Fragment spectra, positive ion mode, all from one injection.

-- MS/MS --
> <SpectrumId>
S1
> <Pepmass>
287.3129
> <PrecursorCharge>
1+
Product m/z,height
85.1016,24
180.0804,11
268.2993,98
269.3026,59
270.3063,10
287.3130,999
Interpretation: Losses from the precursor: H2O to 269.3026. Small ions: 85.1016 C6H13+. RT 325 s.

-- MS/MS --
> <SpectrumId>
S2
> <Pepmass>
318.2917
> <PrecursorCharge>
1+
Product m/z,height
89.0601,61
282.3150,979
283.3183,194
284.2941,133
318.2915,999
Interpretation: Losses from the precursor: HCl to 282.3150. Small ions: 89.0601 C4H9O2+. Tentative formulas, best first: C19H41ClN+ (53% of fragment height). RT 325 s.

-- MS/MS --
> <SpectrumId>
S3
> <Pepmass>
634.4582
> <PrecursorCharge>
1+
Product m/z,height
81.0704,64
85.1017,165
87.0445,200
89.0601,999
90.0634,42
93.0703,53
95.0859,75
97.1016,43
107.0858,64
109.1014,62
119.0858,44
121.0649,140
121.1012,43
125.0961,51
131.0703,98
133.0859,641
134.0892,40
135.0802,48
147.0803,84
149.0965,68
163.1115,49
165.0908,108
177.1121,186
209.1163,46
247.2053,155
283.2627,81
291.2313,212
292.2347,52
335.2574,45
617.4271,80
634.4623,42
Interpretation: Small ions: 149.0965 C10H13O+, 133.0859 C6H13O3+, 131.0703 C6H11O3+, 121.0649 C8H9O+, 109.1014 C8H13+, 107.0858 C8H11+, 95.0859 C7H11+, 93.0703 C7H9+, 89.0601 C4H9O2+, 87.0445 C4H7O2+, 85.1017 C6H13+, 81.0704 C6H9+. RT 326 s.

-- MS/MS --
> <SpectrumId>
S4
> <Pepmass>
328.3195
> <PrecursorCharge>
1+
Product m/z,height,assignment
81.0704,50,C6H9+
95.0859,66,C7H11+
99.0920,49,
100.0760,43,C5H10NO+
104.0709,211,C4H10NO2+
109.1014,46,C8H13+
200.2372,49,C13H30N+ (C7H12O2 lost)
268.2630,999,C17H34NO+ (C3H8O lost)
269.2663,147,
282.2785,300,C18H36NO+ (C2H6O lost)
283.2820,75,
286.3098,108,C18H40NO+ (C2H2O lost)
287.3131,50,
310.2735,257,
311.2821,56,
328.3204,859,C20H42NO2+ precursor
Interpretation: C20H42NO2+; most likely C20H41NO2 as [M+H]+. No structure assigned. Confidence 0.81. RT 326 s.

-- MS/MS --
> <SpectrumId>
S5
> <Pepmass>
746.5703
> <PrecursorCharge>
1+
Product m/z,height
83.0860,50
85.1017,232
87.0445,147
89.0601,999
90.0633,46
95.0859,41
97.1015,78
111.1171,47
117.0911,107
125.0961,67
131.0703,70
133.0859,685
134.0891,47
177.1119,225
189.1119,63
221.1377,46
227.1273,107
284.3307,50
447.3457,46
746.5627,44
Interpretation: Small ions: 133.0859 C6H13O3+, 131.0703 C6H11O3+, 117.0911 C6H13O2+, 97.1015 C7H13+, 89.0601 C4H9O2+, 87.0445 C4H7O2+, 85.1017 C6H13+. RT 328 s.

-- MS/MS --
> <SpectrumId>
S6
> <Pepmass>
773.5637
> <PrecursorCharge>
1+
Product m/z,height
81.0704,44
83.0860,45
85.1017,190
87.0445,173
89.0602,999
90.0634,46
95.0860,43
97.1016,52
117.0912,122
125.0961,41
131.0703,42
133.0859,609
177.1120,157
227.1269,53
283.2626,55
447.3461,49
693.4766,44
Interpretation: Small ions: 133.0859 C6H13O3+, 117.0912 C6H13O2+, 97.1016 C7H13+, 89.0602 C4H9O2+, 87.0445 C4H7O2+, 85.1017 C6H13+. RT 332 s.

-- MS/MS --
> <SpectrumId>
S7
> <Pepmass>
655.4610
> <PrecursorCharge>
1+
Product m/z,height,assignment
75.0446,787,C3H7O2+
81.0704,515,C6H9+
83.0860,345,C6H11+
87.0445,313,C4H7O2+
89.0601,537,C4H9O2+
93.0703,214,C7H9+
95.0859,703,C7H11+
97.1015,414,C7H13+
101.0599,176,C5H9O2+
107.0858,345,C8H11+
109.1014,521,C8H13+
111.1170,154,C8H15+
113.0599,175,C6H9O2+
119.0870,151,
121.1012,243,C9H13+
123.0804,130,C8H11O+
123.1168,250,C9H15+
125.0961,306,
129.0546,303,C6H9O3+
131.0702,999,C6H11O3+
133.0859,330,C6H13O3+
133.1009,144,C10H13+
135.1167,169,C10H15+
137.1323,259,C10H17+
147.1167,133,C11H15+
149.0826,507,
189.1145,159,
227.1306,145,
255.2317,129,C16H31O2+
283.2625,129,C18H35O2+
341.3045,950,C21H41O3+
342.3079,227,
415.3414,240,C24H47O5+
447.3460,165,
451.3193,129,
471.3672,333,
Interpretation: [M+H]+ of C33H66O12; a weak lead is CCCCCCCCCCCCCCCCCC(=O)OCC(O)COCC(O)COCC(O)COCC(O)COCC(O)CO or something close to it. Confidence 0.52. RT 333 s.
Ranked candidates for C33H66O12 [M+H]+: CCCCCCCCCCCCCCCCCC(=O)OCC(O)COCC(O)COCC(O)COCC(O)COCC(O)CO: 0.32; CC(C)CCCCCCCCCCCCCCC(=O)OCC(O)COCC(O)COCC(O)COCC(O)COCC(O)CO (in silico): 0.03; other: 0.65

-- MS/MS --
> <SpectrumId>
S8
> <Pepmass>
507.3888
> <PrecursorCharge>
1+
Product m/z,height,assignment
75.0446,450,C3H7O2+
81.0704,344,C6H9+
83.0495,46,C5H7O+
83.0860,213,C6H11+
85.0653,51,C5H9O+
85.1017,184,C6H13+
87.0445,132,C4H7O2+
89.0601,649,
93.0703,57,C7H9+
95.0859,431,C7H11+
97.1015,272,C7H13+
101.0600,74,C5H9O2+
107.0857,91,C8H11+
109.1014,367,C8H13+
111.1170,135,C8H15+
113.0598,50,C6H9O2+
121.1012,63,C9H13+
123.1168,163,C9H15+
125.0961,87,
129.0546,165,C6H9O3+
131.0702,477,C6H11O3+
133.0858,365,
135.1168,44,C10H15+
137.1324,87,C10H17+
143.1065,50,C8H15O2+
149.0807,221,C6H13O4+
177.1120,92,
187.0963,48,C9H15O4+
249.2572,52,C18H33+
341.3044,999,C21H41O3+ (C6H14O5 lost)
342.3078,301,
415.3411,136,C24H47O5+ (C3H8O3 lost)
416.3439,43,
447.3470,70,
471.3675,156,C27H51O6+ (2 H2O lost)
472.3710,65,
Interpretation: [M+H]+ of C27H54O8; a weak lead is CCCCCCCCCCCCCCCCCC(=O)OCC(O)COCC(O)COCC(O)CO or something close to it. Confidence 0.51. RT 339 s.
Ranked candidates for C27H54O8 [M+H]+: CCCCCCCCCCCCCCCCCC(=O)OCC(O)COCC(O)COCC(O)CO: 0.27; CC(C)CCCCCCCCCCCCCCC(=O)OCC(O)COCC(O)COCC(O)CO: 0.13; 1,3-bis(2,3-dihydroxypropoxy)propan-2-yl octadecanoate, CCCCCCCCCCCCCCCCCC(=O)OC(COCC(O)CO)COCC(O)CO: 0.05; other: 0.55

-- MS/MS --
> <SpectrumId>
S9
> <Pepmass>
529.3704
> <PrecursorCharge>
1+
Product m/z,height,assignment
81.0712,10,
83.0861,6,C6H11+
85.1016,8,C6H13+
87.0445,6,C4H7O2+
89.0601,47,
90.0634,10,
95.0859,16,C7H11+
97.1016,6,C7H13+
109.1014,12,C8H13+
121.1011,6,C9H13+
125.0962,6,
133.0858,28,
134.0895,8,
177.1119,8,
215.1274,6,C11H19O4+
283.2627,15,C18H35O2+
529.3704,999,C27H54NaO8+ precursor
Interpretation: [M+Na]+ of C27H54O8; a weak lead is CCCCCCCCCCCCCCCCCC(=O)OCC(O)COCC(O)COCC(O)CO or something close to it. This ion alone may not settle the call. Confidence 0.51. RT 340 s.

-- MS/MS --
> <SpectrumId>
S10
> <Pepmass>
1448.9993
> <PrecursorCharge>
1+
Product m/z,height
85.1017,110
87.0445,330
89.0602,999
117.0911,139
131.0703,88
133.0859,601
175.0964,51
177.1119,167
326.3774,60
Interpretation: Small ions: 133.0859 C6H13O3+, 131.0703 C6H11O3+, 117.0911 C6H13O2+, 89.0602 C4H9O2+, 87.0445 C4H7O2+, 85.1017 C6H13+. RT 351 s.

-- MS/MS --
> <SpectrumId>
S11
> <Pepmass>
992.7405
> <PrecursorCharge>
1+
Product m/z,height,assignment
85.1016,137,C6H13+
87.0445,237,C4H7O2+
89.0601,999,C4H9O2+
90.0634,57,
117.0911,90,C6H13O2+
131.0703,62,C6H11O3+
133.0858,642,C6H13O3+
134.0891,50,
175.0962,42,C8H15O4+
177.1119,175,C8H17O4+
225.2573,50,C16H33+
992.7446,147,C50H106NO17+ precursor
Interpretation: C50H106NO17+; most likely C50H102O17 as [M+NH4]+. No structure assigned. A better scan would help confirm this. Confidence 0.86. RT 355 s.
Ranked candidates for C50H102O17 [M+NH4]+: CCCCCCCCCCCCCCCCCCOCCOCCOCCOCCOCCOCCOCCOCCOCCOCCOCCOCCOCCOCCOCCOCCO: 0.42; CC(C)CCCCCCCCCCCCCCCOCCOCCOCCOCCOCCOCCOCCOCCOCCOCCOCCOCCOCCOCCOCCOCCO: 0.04; other: 0.54

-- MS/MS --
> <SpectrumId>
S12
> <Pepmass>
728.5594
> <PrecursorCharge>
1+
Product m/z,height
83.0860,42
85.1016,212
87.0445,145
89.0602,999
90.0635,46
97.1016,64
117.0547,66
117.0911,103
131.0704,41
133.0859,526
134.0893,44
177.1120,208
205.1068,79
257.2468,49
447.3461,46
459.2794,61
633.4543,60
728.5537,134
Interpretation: Small ions: 133.0859 C6H13O3+, 117.0911 C6H13O2+, 117.0547 C5H9O3+, 97.1016 C7H13+, 89.0602 C4H9O2+, 87.0445 C4H7O2+, 85.1016 C6H13+. RT 362 s.

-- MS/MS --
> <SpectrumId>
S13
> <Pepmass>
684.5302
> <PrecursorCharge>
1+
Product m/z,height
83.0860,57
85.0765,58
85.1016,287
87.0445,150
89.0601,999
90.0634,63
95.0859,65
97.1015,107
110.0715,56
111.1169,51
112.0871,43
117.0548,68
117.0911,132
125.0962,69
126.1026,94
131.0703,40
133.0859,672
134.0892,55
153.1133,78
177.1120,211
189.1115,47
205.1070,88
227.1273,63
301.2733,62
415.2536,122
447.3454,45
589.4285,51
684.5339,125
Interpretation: Small ions: 153.1133 C7H13N4+, 133.0859 C6H13O3+, 126.1026 C6H12N3+, 117.0911 C6H13O2+, 117.0548 C5H9O3+, 111.1169 C8H15+, 110.0715 C5H8N3+, 97.1015 C7H13+, 95.0859 C7H11+, 89.0601 C4H9O2+, 87.0445 C4H7O2+, 85.1016 C6H13+, 85.0765 C4H9N2+, 83.0860 C6H11+. RT 363 s.

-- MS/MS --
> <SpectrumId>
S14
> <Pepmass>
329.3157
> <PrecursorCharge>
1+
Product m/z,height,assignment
268.2630,999,C17H34NO+ (C2H7NO lost)
269.2663,219,
329.3159,119,C19H41N2O2+ precursor
Interpretation: [M+H]+ of C19H40N2O2; a weak lead is N,N-dimethyl-3-(tetradecanoylamino)propan-1-amine oxide, CCCCCCCCCCCCCC(=O)NCCC[N+](C)(C)[O-] or something close to it. Confidence 0.52. RT 368 s.
Ranked candidates for C19H40N2O2 [M+H]+: N,N-dimethyl-3-(tetradecanoylamino)propan-1-amine oxide, CCCCCCCCCCCCCC(=O)NCCC[N+](C)(C)[O-]: 0.48; other: 0.52

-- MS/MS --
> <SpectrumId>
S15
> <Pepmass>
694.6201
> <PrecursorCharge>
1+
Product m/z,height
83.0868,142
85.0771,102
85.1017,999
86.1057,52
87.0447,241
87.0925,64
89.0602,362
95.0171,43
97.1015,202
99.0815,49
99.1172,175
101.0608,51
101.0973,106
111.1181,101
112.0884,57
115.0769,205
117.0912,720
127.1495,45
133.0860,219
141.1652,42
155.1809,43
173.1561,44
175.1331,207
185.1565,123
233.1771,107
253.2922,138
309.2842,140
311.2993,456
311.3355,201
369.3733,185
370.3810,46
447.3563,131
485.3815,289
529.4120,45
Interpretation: Small ions: 133.0860 C6H13O3+, 117.0912 C6H13O2+, 99.1172 C7H15+, 97.1015 C7H13+, 89.0602 C4H9O2+, 85.1017 C6H13+. RT 407 s.

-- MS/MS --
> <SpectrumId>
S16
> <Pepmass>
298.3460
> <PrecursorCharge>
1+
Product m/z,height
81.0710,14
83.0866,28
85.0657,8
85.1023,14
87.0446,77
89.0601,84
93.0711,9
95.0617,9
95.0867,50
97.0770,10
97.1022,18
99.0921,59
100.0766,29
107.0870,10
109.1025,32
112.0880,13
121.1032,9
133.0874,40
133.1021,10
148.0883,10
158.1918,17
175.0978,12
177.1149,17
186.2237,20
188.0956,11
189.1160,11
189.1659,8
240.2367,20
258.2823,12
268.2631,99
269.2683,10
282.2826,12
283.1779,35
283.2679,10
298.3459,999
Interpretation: Small ions: 89.0601 C4H9O2+, 87.0446 C4H7O2+. RT 423 s.

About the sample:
Source given for the study: environmental samples
Instrument: Q Exactive
Study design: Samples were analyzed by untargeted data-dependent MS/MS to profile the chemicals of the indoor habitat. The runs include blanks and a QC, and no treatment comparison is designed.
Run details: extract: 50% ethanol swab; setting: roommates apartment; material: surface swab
Study: MS Human Habitat Group 4
Tags: Room, floor, furniture, environment
MassIVE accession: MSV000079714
